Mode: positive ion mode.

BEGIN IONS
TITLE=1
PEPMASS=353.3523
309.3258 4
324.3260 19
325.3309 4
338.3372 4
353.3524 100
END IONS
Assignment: Likely formula C22H44N2O ([M+H]+, ion C22H45N2O+). Confidence 0.78. RT 483 s.
Candidates, with the chance of each: 2-(2-heptadecyl-4,5-dihydroimidazol-1-yl)ethanol, CCCCCCCCCCCCCCCCCC1=NCCN1CCO as [M+H]+, p=0.43; CCCCCCCCCCCCCCCC1=NCC[N+]1(CC)CCO as [M]+, p=0.04; none of these, p=0.53

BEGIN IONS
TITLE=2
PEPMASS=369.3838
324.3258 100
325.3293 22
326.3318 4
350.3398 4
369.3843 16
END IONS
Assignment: Losses from the precursor: C2H7N to 324.3258. [M+H]+ of C23H48N2O; probably Stearamidopropyl dimethylamine, CCCCCCCCCCCCCCCCCC(=O)NCCCN(C)C or a near isomer. Likely class: Fatty Acyls. Confidence 0.80. RT 485 s.
Candidates for C23H48N2O [M+H]+, with the chance of each: Stearamidopropyl dimethylamine, CCCCCCCCCCCCCCCCCC(=O)NCCCN(C)C, p=0.80; none of these, p=0.20

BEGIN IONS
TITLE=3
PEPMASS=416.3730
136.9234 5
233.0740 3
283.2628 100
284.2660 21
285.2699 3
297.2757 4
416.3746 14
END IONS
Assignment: Fragment formulas: 297.2757 C19H37O2+, 283.2628 C18H35O2+. Ion formula probably C24H50NO4+. Confidence 0.71. RT 487 s.

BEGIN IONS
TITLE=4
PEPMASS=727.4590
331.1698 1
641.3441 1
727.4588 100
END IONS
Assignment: [M+Na]+ of C37H68O12; a weak lead is CCCCCCCCCc1ccc(OCCOCCOCCOCCOCCOCCOCCOCCOCCOCCOCCO)cc1 or something close to it. Another ion of the same compound would help confirm this. Confidence 0.50. RT 488 s.

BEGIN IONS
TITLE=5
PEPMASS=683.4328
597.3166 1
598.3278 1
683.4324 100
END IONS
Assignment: Ion formula probably C37H63O11+. A better scan would help confirm this. RT 488 s.

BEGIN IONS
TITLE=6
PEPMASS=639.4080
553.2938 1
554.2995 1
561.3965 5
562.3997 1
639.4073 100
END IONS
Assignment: Ion formula probably C33H60NaO10+. A better scan would help confirm this. RT 490 s.

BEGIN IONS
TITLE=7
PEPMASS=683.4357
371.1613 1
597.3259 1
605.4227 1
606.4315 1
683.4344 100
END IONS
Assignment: Ion formula probably C37H63O11+. A better scan would help confirm this. RT 491 s.

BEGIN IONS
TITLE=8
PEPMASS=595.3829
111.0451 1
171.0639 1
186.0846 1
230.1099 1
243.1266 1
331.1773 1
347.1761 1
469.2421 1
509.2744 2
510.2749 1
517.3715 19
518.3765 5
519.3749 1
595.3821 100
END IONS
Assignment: Ion formula probably C33H55O9+. A better scan would help confirm this. RT 491 s.

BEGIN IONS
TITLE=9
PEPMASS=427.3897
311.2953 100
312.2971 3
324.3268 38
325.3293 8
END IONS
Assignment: Main product ions: 324.3268 C21H42NO+, 311.2953 C20H39O2+. [M+H]+ of C25H50N2O3; a weak lead is carboxymethyl-dimethyl-[3-(octadecanoylamino)propyl]azanium, CCCCCCCCCCCCCCCCCC(=O)NCCC[N+](C)(C)CC(=O)[O-] or something close to it. Confidence 0.53. RT 500 s.
Candidates for C25H50N2O3 [M+H]+, with the chance of each: carboxymethyl-dimethyl-[3-(octadecanoylamino)propyl]azanium, CCCCCCCCCCCCCCCCCC(=O)NCCC[N+](C)(C)CC(=O)[O-], p=0.53; none of these, p=0.47

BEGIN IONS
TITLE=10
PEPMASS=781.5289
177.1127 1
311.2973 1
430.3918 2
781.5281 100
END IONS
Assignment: Ion formula probably C38H78NaO14+. Another ion of the same compound would help confirm this. Confidence 0.72. RT 500 s.

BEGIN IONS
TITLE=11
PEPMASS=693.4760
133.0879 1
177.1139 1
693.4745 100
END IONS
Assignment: The ion is C34H70NaO12+. Another ion of the same compound would help confirm this. RT 503 s.

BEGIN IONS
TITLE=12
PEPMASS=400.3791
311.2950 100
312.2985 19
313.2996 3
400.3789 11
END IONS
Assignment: [M]+ of C24H50NO3; a weak lead is 2-hydroxyethyl-dimethyl-(2-octadecanoyloxyethyl)azanium, CCCCCCCCCCCCCCCCCC(=O)OCC[N+](C)(C)CCO or something close to it. Confidence 0.59. RT 511 s.
Candidates for C24H50NO3 [M]+, with the chance of each: 2-hydroxyethyl-dimethyl-(2-octadecanoyloxyethyl)azanium, CCCCCCCCCCCCCCCCCC(=O)OCC[N+](C)(C)CCO, p=0.59; none of these, p=0.41

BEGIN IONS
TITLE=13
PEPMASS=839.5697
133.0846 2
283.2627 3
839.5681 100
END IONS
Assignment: Ion formula probably C41H84NaO15+. A better scan would help confirm this. Confidence 0.70. RT 526 s.
Candidates for C41H84O15 [M+Na]+, with the chance of each: CCCCCCCCCCCCCOCCOCCOCCOCCOCCOCCOCCOCCOCCOCCOCCOCCOCCOCCO, p=0.29; CC(C)CCCCCCCCCCOCCOCCOCCOCCOCCOCCOCCOCCOCCOCCOCCOCCOCCOCCO, p=0.03; none of these, p=0.68

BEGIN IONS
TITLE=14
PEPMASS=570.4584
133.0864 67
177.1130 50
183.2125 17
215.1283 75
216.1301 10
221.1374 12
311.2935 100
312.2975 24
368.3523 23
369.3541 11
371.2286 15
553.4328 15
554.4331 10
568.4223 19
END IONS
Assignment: Losses from the precursor: NH3 to 553.4328. Likely formula C29H60O9 ([M+NH4]+, ion C29H64NO9+). Likely class: Organooxygen compounds. A better scan would help confirm this. Confidence 0.92. RT 536 s.
Candidates for C29H60O9 [M+NH4]+, with the chance of each: CCCCCCCCCCCCCOCCOCCOCCOCCOCCOCCOCCOCCO, p=0.25; CC(C)CCCCCCCCCCOCCOCCOCCOCCOCCOCCOCCOCCO, p=0.09; none of these, p=0.66

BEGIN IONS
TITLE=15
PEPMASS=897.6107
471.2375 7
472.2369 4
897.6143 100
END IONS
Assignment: The ion is C44H90NaO16+. Another ion of the same compound would help confirm this. RT 549 s.

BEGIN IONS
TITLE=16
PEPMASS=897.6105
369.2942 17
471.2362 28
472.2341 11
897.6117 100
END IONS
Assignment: Likely formula C44H90O16 ([M+Na]+, ion C44H90NaO16+). Another ion of the same compound would help confirm this. Confidence 0.77. RT 550 s.

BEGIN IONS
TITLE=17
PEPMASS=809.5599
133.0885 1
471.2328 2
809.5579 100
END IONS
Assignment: The ion is C40H82NaO14+. Another ion of the same compound would help confirm this. RT 553 s.

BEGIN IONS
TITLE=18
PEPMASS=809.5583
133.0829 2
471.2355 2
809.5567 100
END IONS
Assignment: The ion is C40H82NaO14+. Another ion of the same compound would help confirm this. RT 555 s.

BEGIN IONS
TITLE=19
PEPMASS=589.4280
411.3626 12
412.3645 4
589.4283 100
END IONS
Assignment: Ion formula probably C32H61O9+. A better scan would help confirm this. Confidence 0.80. RT 560 s.
Candidates for C32H60O9 [M+H]+, with the chance of each: C=C(C)C(=O)OCCOCCOCCOCCOCCOCCOC(=O)CCCCCCCCCCCCCCC, p=0.17; none of these, p=0.83

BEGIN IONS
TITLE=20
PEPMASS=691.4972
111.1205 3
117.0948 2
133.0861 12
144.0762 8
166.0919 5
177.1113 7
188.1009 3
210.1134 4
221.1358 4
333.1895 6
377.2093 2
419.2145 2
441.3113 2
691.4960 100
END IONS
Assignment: Likely formula C35H72O11 ([M+Na]+, ion C35H72NaO11+). Confidence 0.78. RT 584 s.
Candidates for C35H72O11 [M+Na]+, with the chance of each: CCCCCCCCCCCCCCCOCCOCCOCCOCCOCCOCCOCCOCCOCCOCCO, p=0.45; CCCCCCCCCCCCCOCCOCCOCCOCCOCCOCCOCCOCCOCCOCCOCC, p=0.09; CCCCCCCCCCCCOCC(C)OCC(C)OCC(C)OCCOCCOCCOCCOCCOCCOCCO, p=0.05; none of these, p=0.41

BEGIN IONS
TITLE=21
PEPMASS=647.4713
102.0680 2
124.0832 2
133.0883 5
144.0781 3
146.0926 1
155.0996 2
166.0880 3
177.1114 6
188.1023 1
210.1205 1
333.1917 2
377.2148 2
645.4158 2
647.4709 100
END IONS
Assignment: Ion formula probably C33H68NaO10+. A better scan would help confirm this. Confidence 0.72. RT 588 s.
Candidates for C33H68O10 [M+Na]+, with the chance of each: CCCCCCCCCCCCCCCOCCOCCOCCOCCOCCOCCOCCOCCOCCO, p=0.15; CCCCCCCCCCCCOCC(C)OCC(C)OCC(C)OCCOCCOCCOCCOCCOCCO, p=0.06; CCCCCCCCCCCCCOCCOCCOCCOCCOCCOCCOCCOCCOCCOCC, p=0.05; none of these, p=0.74

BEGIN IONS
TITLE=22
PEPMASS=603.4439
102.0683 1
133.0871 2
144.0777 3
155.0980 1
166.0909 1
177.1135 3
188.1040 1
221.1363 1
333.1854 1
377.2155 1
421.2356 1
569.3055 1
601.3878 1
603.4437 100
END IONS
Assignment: Likely formula C31H64O9 ([M+Na]+, ion C31H64NaO9+). Confidence 0.70. RT 591 s.
Candidates for C31H64O9 [M+Na]+, with the chance of each: CCCCCCCCCCCCCCCOCCOCCOCCOCCOCCOCCOCCOCCO, p=0.36; CCCCCCCCCCCCCOCCOCCOCCOCCOCCOCCOCCOCCOCC, p=0.17; CCCCCCCCCCCCOCC(C)OCC(C)OCC(C)OCCOCCOCCOCCOCCO, p=0.06; CCCCCCCCCCCCCOCC(C)OCC(C)OCCOCCOCCOCCOCCOCCO, p=0.06; none of these, p=0.35

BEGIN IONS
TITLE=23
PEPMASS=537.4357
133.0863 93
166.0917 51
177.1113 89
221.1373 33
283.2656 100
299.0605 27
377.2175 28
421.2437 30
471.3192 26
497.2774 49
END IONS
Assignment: Ion formula probably C29H61O8+. Confidence 0.73. RT 597 s.
Candidates for C29H60O8 [M+H]+, with the chance of each: CCCCCCCCCCCCCCCOCCOCCOCCOCCOCCOCCOCCO, p=0.44; CCCCCCCCCCCCCOCC(C)OCC(C)OCCOCCOCCOCCOCCO, p=0.04; none of these, p=0.52

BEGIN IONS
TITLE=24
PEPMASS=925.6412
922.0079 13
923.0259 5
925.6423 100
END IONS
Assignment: The ion is C46H94NaO16+. Another ion of the same compound would help confirm this. RT 603 s.

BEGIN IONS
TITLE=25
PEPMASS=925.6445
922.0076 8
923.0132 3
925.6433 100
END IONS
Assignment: Ion formula probably C46H94NaO16+. Another ion of the same compound would help confirm this. RT 604 s.

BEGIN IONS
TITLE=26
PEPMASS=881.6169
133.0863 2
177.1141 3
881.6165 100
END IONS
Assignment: Likely formula C44H90O15 ([M+Na]+, ion C44H90NaO15+). Another ion of the same compound would help confirm this. Confidence 0.83. RT 606 s.

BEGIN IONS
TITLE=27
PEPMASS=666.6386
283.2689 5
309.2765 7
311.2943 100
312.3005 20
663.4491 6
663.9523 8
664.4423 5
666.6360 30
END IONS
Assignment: Ion formula probably C42H84NO4+. Confidence 0.64. RT 610 s.
Candidates for C42H84NO4 [M]+, with the chance of each: dimethylbis[2-(octadecanoyloxy)ethyl]azanium, CCCCCCCCCCCCCCCCCC(=O)OCC[N+](C)(C)CCOC(=O)CCCCCCCCCCCCCCCCC, p=0.30; none of these, p=0.70

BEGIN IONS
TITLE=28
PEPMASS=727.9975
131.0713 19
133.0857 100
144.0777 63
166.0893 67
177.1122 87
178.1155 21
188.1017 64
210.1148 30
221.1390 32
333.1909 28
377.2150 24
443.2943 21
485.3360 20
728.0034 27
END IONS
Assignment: Unassigned. RT 635 s.

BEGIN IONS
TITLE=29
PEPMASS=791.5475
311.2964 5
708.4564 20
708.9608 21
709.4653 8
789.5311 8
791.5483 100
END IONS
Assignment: The ion is C40H80NaO13+. Another ion of the same compound would help confirm this. Confidence 0.92. RT 635 s.

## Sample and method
Organism listed for the study: Homo sapiens
Instrument: maXis
Sample: health: asthma; material: child mattress dust
Data set: Mattress Dust
